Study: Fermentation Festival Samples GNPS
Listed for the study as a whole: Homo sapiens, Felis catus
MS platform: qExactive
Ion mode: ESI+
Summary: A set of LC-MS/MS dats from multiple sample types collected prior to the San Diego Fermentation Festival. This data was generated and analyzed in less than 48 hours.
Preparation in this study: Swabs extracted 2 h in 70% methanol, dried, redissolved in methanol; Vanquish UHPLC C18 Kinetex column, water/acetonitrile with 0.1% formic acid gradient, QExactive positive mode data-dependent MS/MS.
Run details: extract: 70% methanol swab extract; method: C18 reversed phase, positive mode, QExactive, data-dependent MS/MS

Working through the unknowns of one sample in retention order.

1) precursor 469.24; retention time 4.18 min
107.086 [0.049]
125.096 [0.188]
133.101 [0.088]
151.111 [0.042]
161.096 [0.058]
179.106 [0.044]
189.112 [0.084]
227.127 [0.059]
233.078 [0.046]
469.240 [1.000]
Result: By mass alone: 151.111 C10H15O+, 133.101 C10H13+, 125.096 C8H13O+, 107.086 C8H11+.

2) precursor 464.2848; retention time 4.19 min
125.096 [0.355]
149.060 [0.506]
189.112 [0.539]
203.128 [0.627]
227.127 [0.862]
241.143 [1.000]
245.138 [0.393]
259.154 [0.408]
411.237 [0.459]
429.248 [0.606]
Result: By mass alone: 125.096 C8H13O+.

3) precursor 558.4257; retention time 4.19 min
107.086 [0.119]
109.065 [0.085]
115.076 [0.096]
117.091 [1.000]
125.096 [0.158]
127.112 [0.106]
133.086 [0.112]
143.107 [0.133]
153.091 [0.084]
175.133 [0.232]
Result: By mass alone: 153.091 C9H13O2+, 143.107 C8H15O2+, 133.086 C6H13O3+, 127.112 C8H15O+, 125.096 C8H13O+, 117.091 C6H13O2+, 115.076 C6H11O2+, 109.065 C7H9O+, 107.086 C8H11+.

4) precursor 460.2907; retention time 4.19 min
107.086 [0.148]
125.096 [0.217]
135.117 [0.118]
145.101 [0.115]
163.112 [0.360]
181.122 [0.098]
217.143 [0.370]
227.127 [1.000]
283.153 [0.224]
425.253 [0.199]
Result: By mass alone: 163.112 C11H15O+, 145.101 C11H13+, 135.117 C10H15+, 125.096 C8H13O+, 107.086 C8H11+.

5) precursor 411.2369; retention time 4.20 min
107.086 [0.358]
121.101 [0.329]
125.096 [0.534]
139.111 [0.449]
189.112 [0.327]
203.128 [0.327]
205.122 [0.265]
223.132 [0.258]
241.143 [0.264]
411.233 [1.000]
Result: By mass alone: 139.111 C9H15O+, 125.096 C8H13O+, 107.086 C8H11+.

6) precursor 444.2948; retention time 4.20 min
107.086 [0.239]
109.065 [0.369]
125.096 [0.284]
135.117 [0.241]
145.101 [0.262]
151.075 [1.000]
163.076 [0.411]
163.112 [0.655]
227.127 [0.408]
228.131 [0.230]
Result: By mass alone: 163.112 C11H15O+, 145.101 C11H13+, 135.117 C10H15+, 125.096 C8H13O+, 109.065 C7H9O+, 107.086 C8H11+.

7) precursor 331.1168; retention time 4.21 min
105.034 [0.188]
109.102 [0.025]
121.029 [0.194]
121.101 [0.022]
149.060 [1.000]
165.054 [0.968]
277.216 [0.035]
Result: No confident match or formula.

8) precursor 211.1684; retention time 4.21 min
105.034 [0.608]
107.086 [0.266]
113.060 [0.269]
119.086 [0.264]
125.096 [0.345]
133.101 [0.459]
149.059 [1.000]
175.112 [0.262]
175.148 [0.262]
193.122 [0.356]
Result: By mass alone: 125.096 C8H13O+, 113.060 C6H9O2+, 107.086 C8H11+.

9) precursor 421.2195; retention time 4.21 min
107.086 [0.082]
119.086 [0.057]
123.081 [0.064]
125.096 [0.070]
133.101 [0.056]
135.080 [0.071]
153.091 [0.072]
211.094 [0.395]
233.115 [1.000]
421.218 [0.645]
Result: By mass alone: 135.080 C9H11O+, 133.101 C10H13+, 125.096 C8H13O+, 123.081 C8H11O+, 119.086 C9H11+, 107.086 C8H11+.

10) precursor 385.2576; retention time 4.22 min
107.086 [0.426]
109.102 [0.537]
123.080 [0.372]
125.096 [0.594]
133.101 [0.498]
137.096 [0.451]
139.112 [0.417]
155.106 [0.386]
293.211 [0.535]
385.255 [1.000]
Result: By mass alone: 139.112 C9H15O+, 137.096 C9H13O+, 133.101 C10H13+, 125.096 C8H13O+, 123.080 C8H11O+, 109.102 C8H13+, 107.086 C8H11+.

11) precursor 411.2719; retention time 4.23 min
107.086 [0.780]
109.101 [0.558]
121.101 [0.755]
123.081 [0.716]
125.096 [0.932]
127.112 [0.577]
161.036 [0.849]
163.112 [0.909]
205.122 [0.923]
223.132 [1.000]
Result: By mass alone: 163.112 C11H15O+, 127.112 C8H15O+, 125.096 C8H13O+, 123.081 C8H11O+, 109.101 C8H13+, 107.086 C8H11+.

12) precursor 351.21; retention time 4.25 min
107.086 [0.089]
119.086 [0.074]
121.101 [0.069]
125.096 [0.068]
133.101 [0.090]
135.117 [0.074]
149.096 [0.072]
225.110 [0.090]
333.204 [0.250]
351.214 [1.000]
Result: By mass alone: 149.096 C10H13O+, 135.117 C10H15+, 133.101 C10H13+, 125.096 C8H13O+, 119.086 C9H11+, 107.086 C8H11+.

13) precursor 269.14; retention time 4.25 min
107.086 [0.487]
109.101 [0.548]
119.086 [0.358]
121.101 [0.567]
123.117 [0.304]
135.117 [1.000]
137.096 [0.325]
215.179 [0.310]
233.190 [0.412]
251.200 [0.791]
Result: By mass alone: 137.096 C9H13O+, 135.117 C10H15+, 123.117 C9H15+, 119.086 C9H11+, 109.101 C8H13+, 107.086 C8H11+.

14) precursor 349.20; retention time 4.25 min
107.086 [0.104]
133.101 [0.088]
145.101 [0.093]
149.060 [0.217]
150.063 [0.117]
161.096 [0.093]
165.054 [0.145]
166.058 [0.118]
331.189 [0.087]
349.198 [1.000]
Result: By mass alone: 145.101 C11H13+, 133.101 C10H13+, 107.086 C8H11+.

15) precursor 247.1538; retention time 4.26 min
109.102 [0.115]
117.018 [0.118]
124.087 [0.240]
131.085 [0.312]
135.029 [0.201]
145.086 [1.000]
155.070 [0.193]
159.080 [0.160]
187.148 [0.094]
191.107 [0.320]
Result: By mass alone: 145.086 C7H13O3+, 124.087 C6H10N3+, 117.018 C4H5O4+, 109.102 C8H13+.

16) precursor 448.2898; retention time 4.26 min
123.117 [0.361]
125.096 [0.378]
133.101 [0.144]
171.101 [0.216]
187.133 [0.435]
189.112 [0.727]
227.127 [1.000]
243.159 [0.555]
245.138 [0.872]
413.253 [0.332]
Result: By mass alone: 171.101 C9H15O3+, 133.101 C10H13+, 125.096 C8H13O+, 123.117 C9H15+.

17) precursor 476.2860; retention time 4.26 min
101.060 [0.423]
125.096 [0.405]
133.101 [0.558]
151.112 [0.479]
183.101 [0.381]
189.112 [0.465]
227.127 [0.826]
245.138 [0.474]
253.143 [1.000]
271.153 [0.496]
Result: By mass alone: 151.112 C10H15O+, 133.101 C10H13+, 125.096 C8H13O+, 101.060 C5H9O2+.

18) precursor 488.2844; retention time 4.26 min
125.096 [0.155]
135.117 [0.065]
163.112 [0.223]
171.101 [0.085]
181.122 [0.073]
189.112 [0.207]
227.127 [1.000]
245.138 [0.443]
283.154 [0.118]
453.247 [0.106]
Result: By mass alone: 171.101 C9H15O3+, 163.112 C11H15O+, 135.117 C10H15+, 125.096 C8H13O+.

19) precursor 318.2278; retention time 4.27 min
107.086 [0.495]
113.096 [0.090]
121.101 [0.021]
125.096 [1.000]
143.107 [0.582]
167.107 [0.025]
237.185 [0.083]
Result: By mass alone: 143.107 C8H15O2+, 125.096 C8H13O+, 113.096 C7H13O+, 107.086 C8H11+.

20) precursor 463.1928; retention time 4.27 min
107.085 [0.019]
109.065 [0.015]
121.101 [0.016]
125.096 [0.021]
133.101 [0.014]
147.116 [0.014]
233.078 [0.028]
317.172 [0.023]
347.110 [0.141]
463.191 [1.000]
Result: By mass alone: 147.116 C11H15+, 133.101 C10H13+, 125.096 C8H13O+, 109.065 C7H9O+, 107.085 C8H11+.

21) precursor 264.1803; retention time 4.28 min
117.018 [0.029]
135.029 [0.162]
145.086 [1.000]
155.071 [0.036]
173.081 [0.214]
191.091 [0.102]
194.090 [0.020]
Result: By mass alone: 145.086 C7H13O3+.

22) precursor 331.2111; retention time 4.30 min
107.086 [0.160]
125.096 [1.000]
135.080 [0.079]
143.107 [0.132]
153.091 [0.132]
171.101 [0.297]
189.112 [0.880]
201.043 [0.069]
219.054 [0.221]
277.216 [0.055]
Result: By mass alone: 171.101 C9H15O3+, 143.107 C8H15O2+, 125.096 C8H13O+, 107.086 C8H11+.

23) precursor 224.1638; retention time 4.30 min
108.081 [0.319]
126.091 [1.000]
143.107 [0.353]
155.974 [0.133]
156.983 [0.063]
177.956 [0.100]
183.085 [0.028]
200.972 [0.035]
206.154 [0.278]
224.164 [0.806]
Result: By mass alone: 143.107 C8H15O2+, 126.091 C7H12NO+, 108.081 C7H10N+.

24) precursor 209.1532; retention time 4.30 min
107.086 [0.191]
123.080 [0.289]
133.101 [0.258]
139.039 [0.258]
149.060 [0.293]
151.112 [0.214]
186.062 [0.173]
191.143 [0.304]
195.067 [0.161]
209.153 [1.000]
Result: By mass alone: 151.112 C10H15O+, 133.101 C10H13+, 123.080 C8H11O+, 107.086 C8H11+.

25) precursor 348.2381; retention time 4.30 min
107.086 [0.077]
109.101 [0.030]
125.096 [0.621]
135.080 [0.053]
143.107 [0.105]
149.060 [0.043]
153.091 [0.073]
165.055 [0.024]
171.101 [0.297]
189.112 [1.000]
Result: By mass alone: 171.101 C9H15O3+, 143.107 C8H15O2+, 135.080 C9H11O+, 125.096 C8H13O+, 107.086 C8H11+.

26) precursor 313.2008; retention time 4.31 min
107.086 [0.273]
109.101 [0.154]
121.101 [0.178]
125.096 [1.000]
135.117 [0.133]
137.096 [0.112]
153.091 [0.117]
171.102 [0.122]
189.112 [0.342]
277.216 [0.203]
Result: By mass alone: 171.102 C9H15O3+, 153.091 C9H13O2+, 137.096 C9H13O+, 135.117 C10H15+, 125.096 C8H13O+, 109.101 C8H13+, 107.086 C8H11+.

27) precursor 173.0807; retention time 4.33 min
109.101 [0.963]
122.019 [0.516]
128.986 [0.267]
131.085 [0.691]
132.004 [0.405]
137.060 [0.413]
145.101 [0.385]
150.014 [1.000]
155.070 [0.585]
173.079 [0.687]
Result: By mass alone: 155.070 C8H11O3+.

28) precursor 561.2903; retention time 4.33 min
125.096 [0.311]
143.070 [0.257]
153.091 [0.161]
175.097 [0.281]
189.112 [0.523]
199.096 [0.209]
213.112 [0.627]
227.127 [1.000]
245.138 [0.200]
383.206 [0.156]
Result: By mass alone: 143.070 C7H11O3+, 125.096 C8H13O+.

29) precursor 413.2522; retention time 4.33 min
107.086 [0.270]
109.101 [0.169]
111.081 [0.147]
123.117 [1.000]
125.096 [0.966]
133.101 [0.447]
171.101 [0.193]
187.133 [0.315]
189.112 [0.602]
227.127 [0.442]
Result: By mass alone: 171.101 C9H15O3+, 133.101 C10H13+, 125.096 C8H13O+, 123.117 C9H15+, 111.081 C7H11O+, 109.101 C8H13+, 107.086 C8H11+.

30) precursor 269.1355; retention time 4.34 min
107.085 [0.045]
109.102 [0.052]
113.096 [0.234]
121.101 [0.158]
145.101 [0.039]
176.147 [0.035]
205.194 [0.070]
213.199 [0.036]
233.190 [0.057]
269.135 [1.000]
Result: By mass alone: 145.101 C11H13+, 113.096 C7H13O+, 109.102 C8H13+, 107.085 C8H11+.

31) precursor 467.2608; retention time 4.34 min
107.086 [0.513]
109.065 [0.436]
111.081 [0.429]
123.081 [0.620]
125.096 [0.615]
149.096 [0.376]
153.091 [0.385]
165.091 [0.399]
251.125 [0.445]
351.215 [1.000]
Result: By mass alone: 149.096 C10H13O+, 125.096 C8H13O+, 123.081 C8H11O+, 111.081 C7H11O+, 109.065 C7H9O+, 107.086 C8H11+.

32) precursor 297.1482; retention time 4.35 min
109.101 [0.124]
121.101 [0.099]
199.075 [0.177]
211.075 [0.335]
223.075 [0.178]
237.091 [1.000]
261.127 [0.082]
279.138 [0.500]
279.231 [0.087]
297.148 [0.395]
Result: Probably not a sample metabolite as such: calcium adduct ion, CaC16H26ONa+.

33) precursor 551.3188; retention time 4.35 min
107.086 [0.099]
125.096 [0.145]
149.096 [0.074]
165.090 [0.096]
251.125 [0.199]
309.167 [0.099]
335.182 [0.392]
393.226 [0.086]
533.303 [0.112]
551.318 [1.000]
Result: By mass alone: 149.096 C10H13O+, 125.096 C8H13O+, 107.086 C8H11+.

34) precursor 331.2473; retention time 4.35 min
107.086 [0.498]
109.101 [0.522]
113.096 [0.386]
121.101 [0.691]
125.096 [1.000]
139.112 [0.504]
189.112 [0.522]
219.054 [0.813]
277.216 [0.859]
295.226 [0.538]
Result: By mass alone: 139.112 C9H15O+, 125.096 C8H13O+, 113.096 C7H13O+, 109.101 C8H13+, 107.086 C8H11+.
